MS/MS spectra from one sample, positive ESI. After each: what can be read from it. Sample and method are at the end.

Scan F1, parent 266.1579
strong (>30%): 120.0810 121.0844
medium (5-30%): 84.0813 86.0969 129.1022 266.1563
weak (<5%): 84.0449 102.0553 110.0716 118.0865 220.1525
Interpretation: Ion formula C14H21N2O3+; adduct and structure open. Likely class: Carboxylic acids and derivatives. The selected precursor is its M+1 isotope peak. (p = 0.95). Observed at 163 s.

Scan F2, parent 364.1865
strong (>30%): 84.0814 [C5H10N+] 86.0970 [C5H12N+] 116.0709 [C5H10NO2+] 129.1024 [C6H13N2O+] 130.0864 [C6H12NO2+] 136.0758 [C8H10NO+] 169.1335 [C9H17N2O+] 201.1234 [C9H17N2O3+]
medium (5-30%): 84.0450 [C4H6NO+] 102.0554 [C4H8NO2+] 104.0533 110.0716 [C5H8N3+] 120.0810 127.0868 [C6H11N2O+] 144.0657 [C6H10NO3+] 158.0999 162.0763 [C6H12NO4+] 187.1441 [C9H19N2O2+] 203.1211 215.1390 [C10H19N2O3+] 217.1178 [C9H17N2O4+] 217.1364
Interpretation: Likely formula C18H25N3O5 ([M+H]+, ion C18H26N3O5+). (p = 0.74). Observed at 177 s.

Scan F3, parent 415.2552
strong (>30%): 84.0813 [C5H10N+] 86.0969 [C5H12N+] 203.1389 [C9H19N2O3+] 316.1865 [C14H26N3O5+ (C5H9NO lost)]
medium (5-30%): 84.0450 [C4H6NO+] 86.0606 [C4H8NO+] 116.0709 [C5H10NO2+] 126.0915 [C7H12NO+] 129.1023 [C6H13N2O+] 130.0863 [C6H12NO2+] 156.1130 [C7H14N3O+] 169.1334 [C9H17N2O+] 172.1079 [C7H14N3O2+] 185.1284 [C9H17N2O2+] 187.1077 [C8H15N2O3+] 197.1284 [C10H17N2O2+] 199.1804 [C11H23N2O+] 201.1234 [C9H17N2O3+] 213.1232 [C10H17N2O3+] 231.1339 [C10H19N2O4+] 285.1918 [C13H25N4O3+] 415.2536 [C19H35N4O6+ (precursor)]
Interpretation: Likely formula C19H34N4O6 ([M+H]+, ion C19H35N4O6+). (p = 0.80). Observed at 162 s.

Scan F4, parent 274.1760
strong (>30%): 83.0608 [C4H7N2+] 84.0448 [C4H6NO+] 86.0968 [C5H12N+] 146.1173 [C7H16NO2+] 197.1282 [C10H17N2O2+ (C2H7NO2 lost)] 256.1651 257.1490
medium (5-30%): 84.0812 [C5H10N+] 101.0712 [C4H9N2O+] 120.0808 129.0658 [C5H9N2O2+] 129.1022 [C6H13N2O+] 130.0862 [C6H12NO2+] 141.0657 [C6H9N2O2+] 196.1442 [C10H18N3O+ (C2H6O3 lost)] 225.1230 [C11H17N2O3+ (CH7NO lost)]
weak (<5%): 102.0552 116.0707 136.0756 144.1017 161.1282 274.1787 [C12H24N3O4+ (precursor)]
Interpretation: Likely formula C12H23N3O4 ([M+H]+, ion C12H24N3O4+). (p = 0.99). Observed at 183 s.
Structure candidates for C12H23N3O4 [M+H]+, most likely first: 18% COC(=O)C(CC(C)C)NC(=O)C(N)CCC(N)=O (in silico); 82% not listed

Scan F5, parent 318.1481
strong (>30%): 104.0532 [C4H10NS+] 187.1076 [C8H15N2O3+]
medium (5-30%): 84.0450 [C4H6NO+] 84.0813 [C5H10N+] 86.0969 [C5H12N+] 102.0553 [C4H8NO2+] 110.0715 [C5H8N3+] 116.0708 [C5H10NO2+] 120.0809 128.1071 [C7H14NO+] 129.1023 [C6H13N2O+] 130.0863 [C6H12NO2+] 173.1284 [C8H17N2O2+] 181.0971 [C9H13N2O2+] 201.1050 201.1230 [C9H17N2O3+] 219.1337 [C9H19N2O4+ (C4H5NS lost)] 229.1000 318.1461 [C13H24N3O4S+ (precursor)]
weak (<5%): 134.0812 157.1335 162.0761
Interpretation: Likely formula C13H23N3O4S ([M+H]+, ion C13H24N3O4S+). (p = 0.84). Observed at 150 s.
Structure candidates for C13H23N3O4S [M+H]+, most likely first: 11% Met-Pro-Ala, CSCCC(N)C(=O)N1CCCC1C(=O)NC(C)C(=O)O; 7% Met-Ala-Pro, CSCCC(N)C(=O)NC(C)C(=O)N1CCCC1C(=O)O; 4% CSCCC(N)C(=O)N1CCCC1C(=O)NCCC(=O)O (in silico); 4% COC(=O)CNC(=O)C1CCCN1C(=O)C(N)CCSC (in silico); 74% not listed

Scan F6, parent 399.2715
strong (>30%): 130.0863 [C6H12NO2+] 225.1709 [C11H21N4O+] 399.2715 [C18H35N6O4+ (precursor)]
medium (5-30%): 84.0449 [C4H6NO+] 84.0813 [C5H10N+] 86.0969 [C5H12N+] 102.0553 [C4H8NO2+] 110.0716 [C5H8N3+] 112.0872 [C5H10N3+] 115.0869 [C5H11N2O+] 116.0708 [C5H10NO2+] 129.1024 [C6H13N2O+] 136.0757 [C8H10NO+] 140.0818 [C6H10N3O+] 157.1084 [C6H13N4O+] 183.1491 [C10H19N2O+] 187.1076 [C8H15N2O3+] 201.1233 [C9H17N2O3+] 242.1974 [C11H24N5O+] 253.1661 [C12H21N4O2+] 270.1921 [C12H24N5O2+]
weak (<5%): 120.0809
Interpretation: Best ion formula, uncertain: C18H35N6O4+. (p = 0.65). Observed at 166 s.

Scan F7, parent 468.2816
strong (>30%): 86.0970 [C5H12N+] 155.0815 [C7H11N2O2+] 183.1491 [C10H19N2O+] 211.1439 [C11H19N2O2+] 258.1447 [C11H20N3O4+] 355.1974 [C16H27N4O5+] 468.2842 [C22H38N5O6+ (precursor)]
medium (5-30%): 84.0450 [C4H6NO+] 84.0813 [C5H10N+] 98.0604 [C5H8NO+] 116.0708 [C5H10NO2+] 120.0809 126.0551 [C6H8NO2+] 129.1023 [C6H13N2O+] 130.0863 [C6H12NO2+] 136.0757 [C8H10NO+] 141.1022 [C7H13N2O+] 169.0971 [C8H13N2O2+] 187.1076 [C8H15N2O3+] 201.1232 [C9H17N2O3+] 268.1652 [C13H22N3O3+] 339.2027 [C16H27N4O4+]
Interpretation: Likely formula C22H37N5O6 ([M+H]+, ion C22H38N5O6+). (p = 0.83). Observed at 194 s.

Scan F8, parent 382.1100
strong (>30%): 84.0449 [C4H6NO+] 110.0715 [C5H8N3+] 112.0395 [C5H6NO2+] 122.0093 144.0654 [C6H10NO3+] 191.0483 [C6H11N2O3S+] 209.1395 [C9H21O5+] 237.1343 [C10H21O6+] 239.0515 [C7H15N2O3S2+]
medium (5-30%): 84.0813 [C5H10N+] 86.0969 [C5H12N+] 92.0169 [C2H6NOS+] 116.0707 [C5H10NO2+] 120.0808 129.1022 [C6H13N2O+] 164.1181 [C9H14N3+] 166.0609 [C7H8N3O2+] 173.1283 [C8H17N2O2+] 222.0250 [C7H12NO3S2+] 251.1499 [C11H23O6+] 269.1603 293.0620
Interpretation: Best ion formula, uncertain: C13H24N3O6S2+. (p = 0.59). Observed at 182 s.

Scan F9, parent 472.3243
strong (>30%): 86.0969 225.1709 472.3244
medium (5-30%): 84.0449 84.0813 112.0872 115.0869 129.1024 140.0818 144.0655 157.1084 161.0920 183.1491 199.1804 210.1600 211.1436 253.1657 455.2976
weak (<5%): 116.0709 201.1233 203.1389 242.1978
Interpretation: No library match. No formula scored well. By mass alone: 161.0920 C6H13N2O3+, 157.1084 C6H13N4O+, 144.0655 C6H10NO3+, 140.0818 C6H10N3O+, 129.1024 C6H13N2O+, 116.0709 C5H10NO2+, 115.0869 C5H11N2O+, 112.0872 C5H10N3+, 86.0969 C5H12N+, 84.0813 C5H10N+, 84.0449 C4H6NO+. Often a marker: 86.0969 (leucine or isoleucine immonium), 84.0813 (lysine or pipecolate immonium); isomers are possible. Observed at 179 s.

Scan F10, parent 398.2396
strong (>30%): 86.0970 [C5H12N+] 171.1491 [C9H19N2O+] 199.1440 [C10H19N2O2+]
medium (5-30%): 84.0450 [C4H6NO+] 84.0813 [C5H10N+] 98.0604 [C5H8NO+] 102.0553 [C4H8NO2+] 110.0716 [C5H8N3+] 116.0708 [C5H10NO2+] 120.0809 129.1023 [C6H13N2O+] 130.0863 [C6H12NO2+] 136.0758 [C8H10NO+] 141.1022 [C7H13N2O+] 143.1179 [C7H15N2O+] 144.0655 [C6H10NO3+] 152.0567 [C5H6N5O+] 169.0971 [C8H13N2O2+] 213.1233 [C10H17N2O3+] 241.1178 297.1556 [C13H21N4O4+]
weak (<5%): 104.0531
Interpretation: Best ion formula, uncertain: C18H32N5O5+. (p = 0.60). Observed at 194 s.

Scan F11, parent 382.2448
strong (>30%): 84.0449 [C4H6NO+] 110.0715 [C5H8N3+] 112.0395 [C5H6NO2+] 122.0093 144.0654 [C6H10NO3+] 191.0482 209.1394 [C10H17N4O+] 237.1343 [C11H17N4O2+] 239.0515
medium (5-30%): 84.0812 [C5H10N+] 86.0969 [C5H12N+] 92.0168 120.0808 129.1022 [C6H13N2O+] 164.1181 [C9H14N3+] 166.0609 [C7H8N3O2+] 222.0250 223.1550 [C11H19N4O+] 251.1498 [C12H19N4O2+] 269.1603 293.0618 382.2413 [C18H32N5O4+ (precursor)]
Interpretation: Best ion formula, uncertain: C18H32N5O4+. The call may need more than this one scan. (p = 0.56). Observed at 184 s.

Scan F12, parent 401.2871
strong (>30%): 86.0969 [C5H12N+] 401.2866 [C18H37N6O4+ (precursor)]
medium (5-30%): 84.0449 [C4H6NO+] 84.0813 [C5H10N+] 102.0553 [C4H8NO2+] 110.0716 [C5H8N3+] 112.0872 [C5H10N3+] 116.0708 [C5H10NO2+] 129.1023 [C6H13N2O+] 130.0863 [C6H12NO2+] 140.0817 [C6H10N3O+] 141.1022 [C7H13N2O+] 157.1083 [C6H13N4O+] 169.0970 [C8H13N2O2+] 169.1335 [C9H17N2O+] 183.1491 [C10H19N2O+] 201.1232 [C9H17N2O3+] 211.1550 [C10H19N4O+] 225.1709 [C11H21N4O+] 271.1761 [C12H23N4O3+] 288.2027 [C12H26N5O3+] 384.2603 [C18H34N5O4+ (NH3 lost)]
Interpretation: [M+H]+ of C18H36N6O4; probably isoleucylleucylarginine, CCC(C)C(N)C(=O)NC(CC(C)C)C(=O)NC(CCCN=C(N)N)C(=O)O or a near isomer. Likely class: Polypeptides. (p = 0.81). Observed at 167 s.

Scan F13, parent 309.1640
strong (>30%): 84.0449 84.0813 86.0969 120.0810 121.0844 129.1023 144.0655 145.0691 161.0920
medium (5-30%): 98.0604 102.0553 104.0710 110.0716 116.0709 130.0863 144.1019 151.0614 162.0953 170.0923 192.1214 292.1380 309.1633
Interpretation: Likely formula C15H21N3O4 ([M+H]+, ion C15H22N3O4+). The selected precursor is its M+1 isotope peak. (p = 0.76). Observed at 168 s.

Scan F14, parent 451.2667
strong (>30%): 110.0716 [C5H8N3+] 211.1555 [C10H19N4O+] 451.2669 [C21H35N6O5+ (precursor)]
medium (5-30%): 84.0450 [C4H6NO+] 84.0813 [C5H10N+] 86.0970 [C5H12N+] 102.0553 [C4H8NO2+] 112.0872 [C5H10N3+] 115.0868 [C5H11N2O+] 116.0709 [C5H10NO2+] 120.0809 129.1023 [C6H13N2O+] 136.0758 [C8H10NO+] 140.0818 [C6H10N3O+] 144.0656 [C6H10NO3+] 157.1084 [C6H13N4O+] 169.1335 [C9H17N2O+] 196.0966 [C10H14NO3+] 239.1502 [C11H19N4O2+] 241.1297 [C10H17N4O3+] 251.1502 [C12H19N4O2+] 434.2397 [C21H32N5O5+ (NH3 lost)]
Interpretation: Best ion formula, uncertain: C21H35N6O5+. (p = 0.63). Observed at 160 s.

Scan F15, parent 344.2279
strong (>30%): 86.0969 89.0602 [C4H9O2+] 130.0863 133.0859 [C6H13O3+] 231.1337
medium (5-30%): 84.0449 84.0813 86.0605 98.0604 102.0553 116.0708 129.1023 134.0811 144.0654 177.1120 [C8H17O4+] 183.1490 211.1439 213.1231 245.1494 257.1493 326.2072 327.2010
Interpretation: Best ion formula, uncertain: C14H34NO8+. (p = 0.62). Observed at 190 s.

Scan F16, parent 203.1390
strong (>30%): 86.0968 [C5H12N+] 143.1178 [C7H15N2O+ (C2H4O2 lost)] 146.1173 [C7H16NO2+ (C2H3NO lost)]
medium (5-30%): 84.0813 [C5H10N+]
weak (<5%): 129.0117 129.1022 171.1125 203.1388 [C9H19N2O3+ (precursor)]
Interpretation: Tentatively methyl (2S)-2-[(2-aminoacetyl)amino]-4-methylpentanoate, COC(=O)C(CC(C)C)NC(=O)CN or a related isomer (C9H18N2O3, [M+H]+). Likely class: Carboxylic acids and derivatives. (p = 0.66). Observed at 182 s.
Structure candidates for C9H18N2O3 [M+H]+, most likely first: 66% methyl (2S)-2-[(2-aminoacetyl)amino]-4-methylpentanoate, COC(=O)C(CC(C)C)NC(=O)CN; 3% methyl (2S,3S)-2-[(2-aminoacetyl)amino]-3-methylpentanoate, CCC(C)C(NC(=O)CN)C(=O)OC; 31% not listed

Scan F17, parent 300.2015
strong (>30%): 86.0969 89.0602 [C4H9O2+] 116.0708 133.0859 [C6H13O3+] 187.1076 283.1749 [C12H27O7+ (NH3 lost)]
medium (5-30%): 84.0449 84.0813 110.0715 129.1023 130.0863 141.1022 157.1335 169.0971 177.1121 183.1492 211.1438 229.1545
weak (<5%): 102.0553 120.0809 185.1284 239.1489
Interpretation: Ion formula C12H30NO7+; adduct and structure open. (p = 1.00). Observed at 165 s.

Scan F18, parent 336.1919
strong (>30%): 86.0969 [C5H12N+] 120.0809 219.1491 [C13H19N2O+]
medium (5-30%): 84.0449 [C4H6NO+] 84.0813 [C5H10N+] 102.0553 [C4H8NO2+] 110.0716 [C5H8N3+] 116.0708 [C5H10NO2+] 129.1023 [C6H13N2O+] 130.0863 [C6H12NO2+] 189.1232 [C8H17N2O3+] 233.1648 [C14H21N2O+] 247.1440 [C14H19N2O2+ (C3H7NO2 lost)] 336.1891 [C17H26N3O4+ (precursor)]
weak (<5%): 112.0759 115.0869 136.0757 [C8H10NO+] 144.0655
Interpretation: Tentatively Ala-Val-Phe, CC(N)C(=O)NC(C(=O)NC(Cc1ccccc1)C(=O)O)C(C)C or a related isomer (C17H25N3O4, [M+H]+). (p = 0.51). Observed at 172 s.

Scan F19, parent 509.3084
strong (>30%): 124.0871 [C6H10N3+] 178.1338 [C10H16N3+] 223.1552 251.1500 265.1657
medium (5-30%): 84.0449 [C4H6NO+] 84.0813 [C5H10N+] 86.0969 [C5H12N+] 116.0708 [C5H10NO2+] 120.0809 129.1023 [C6H13N2O+] 130.0863 [C6H12NO2+] 136.0757 [C8H10NO+] 152.0817 [C7H10N3O+] 180.0767 [C8H10N3O2+] 206.1287 [C11H16N3O+] 243.1702 [C12H23N2O3+] 248.1396 [C13H18N3O2+] 364.2341 [C18H30N5O3+] 509.3155
weak (<5%): 102.0553 [C4H8NO2+] 110.0715 [C5H8N3+]
Interpretation: Best ion formula, uncertain: C24H41N6O6+. This ion alone may not settle the call. (p = 0.84). Observed at 195 s.

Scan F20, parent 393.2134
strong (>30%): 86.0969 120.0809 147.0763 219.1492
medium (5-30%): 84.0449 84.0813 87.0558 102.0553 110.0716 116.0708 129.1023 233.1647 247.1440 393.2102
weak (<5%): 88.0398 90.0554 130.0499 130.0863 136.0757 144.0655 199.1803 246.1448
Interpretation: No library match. Tentative formulas, best first: C19H29N4O5+ (score 0.24, explains 100%). By mass alone: 147.0763 C5H11N2O3+, 129.1023 C6H13N2O+, 116.0708 C5H10NO2+, 110.0716 C5H8N3+, 102.0553 C4H8NO2+, 87.0558 C3H7N2O+, 86.0969 C5H12N+, 84.0813 C5H10N+, 84.0449 C4H6NO+. Often a marker: 86.0969 (leucine or isoleucine immonium), 84.0813 (lysine or pipecolate immonium); isomers are possible. Observed at 178 s.

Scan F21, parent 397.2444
strong (>30%): 86.0970 [C5H12N+] 130.0863 [C6H12NO2+] 227.1389 [C11H19N2O3+]
medium (5-30%): 84.0450 [C4H6NO+] 84.0814 [C5H10N+] 110.0716 [C5H8N3+] 116.0708 [C5H10NO2+] 120.0809 129.1024 [C6H13N2O+] 136.0758 [C8H10NO+] 141.1022 [C7H13N2O+] 169.0972 [C8H13N2O2+] 169.1335 [C9H17N2O+] 170.0923 [C7H12N3O2+] 183.1491 [C10H19N2O+] 187.1077 [C8H15N2O3+] 197.1284 [C10H17N2O2+] 201.1233 [C9H17N2O3+] 211.1438 [C11H19N2O2+] 268.1654 [C13H22N3O3+] 298.1760 [C14H24N3O4+ (C5H9NO lost)] 397.2446 [C19H33N4O5+ (precursor)]
Interpretation: Best ion formula, uncertain: C19H33N4O5+. (p = 0.63). Observed at 189 s.

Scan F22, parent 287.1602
strong (>30%): 188.0916 [C8H14NO4+ (C5H9NO lost)]
medium (5-30%): 84.0450 [C4H6NO+] 84.0813 [C5H10N+] 86.0969 [C5H12N+] 100.0761 [C5H10NO+] 128.0707 [C6H10NO2+] 129.1023 [C6H13N2O+]
weak (<5%): 102.0553 110.0716 116.0708 [C5H10NO2+] 120.0809 130.0863 144.0655 144.1019 174.0762 287.1605 [C13H23N2O5+ (precursor)]
Interpretation: Best ion formula, uncertain: C13H23N2O5+. (p = 0.79). Observed at 156 s.

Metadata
Species named by the depositors: Lingulodinium
Acquired on: Q Exactive
This injection: method: positive mode; material: seawater dissolved organic matter (PPL extracted); setting: coastal pier, red tide bloom
Project: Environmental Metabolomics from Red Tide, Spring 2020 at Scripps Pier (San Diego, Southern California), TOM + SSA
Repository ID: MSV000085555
